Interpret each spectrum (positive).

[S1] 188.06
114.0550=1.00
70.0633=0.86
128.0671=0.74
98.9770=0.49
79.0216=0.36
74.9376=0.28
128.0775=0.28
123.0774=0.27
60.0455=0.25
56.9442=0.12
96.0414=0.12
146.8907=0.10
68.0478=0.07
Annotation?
Reads as inorganic or metal-containing ion. A better scan would help confirm this. Confidence 0.78. tR 1.4 min.

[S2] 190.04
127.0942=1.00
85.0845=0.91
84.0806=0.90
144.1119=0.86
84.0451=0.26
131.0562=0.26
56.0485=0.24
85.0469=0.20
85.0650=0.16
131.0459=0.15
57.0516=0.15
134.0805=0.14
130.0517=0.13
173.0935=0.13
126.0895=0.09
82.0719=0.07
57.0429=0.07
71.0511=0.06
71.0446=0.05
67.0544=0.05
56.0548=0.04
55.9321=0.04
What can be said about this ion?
Reads as inorganic or metal-containing ion. A better scan would help confirm this. Confidence 0.78. tR 1.4 min.

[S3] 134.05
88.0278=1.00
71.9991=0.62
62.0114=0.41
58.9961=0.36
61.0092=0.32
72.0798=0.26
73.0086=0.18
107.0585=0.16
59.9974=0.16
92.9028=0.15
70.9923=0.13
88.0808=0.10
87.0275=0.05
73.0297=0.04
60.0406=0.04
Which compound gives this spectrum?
Reads as inorganic or metal-containing ion. A better scan would help confirm this. Confidence 0.78. tR 1.4 min.

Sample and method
Organism: Mus musculus
Mass spectrometer: ABI Sciex 5600 TripleTOF
Material: serum
Genotype: wild type
Treatment: untreated control
Sample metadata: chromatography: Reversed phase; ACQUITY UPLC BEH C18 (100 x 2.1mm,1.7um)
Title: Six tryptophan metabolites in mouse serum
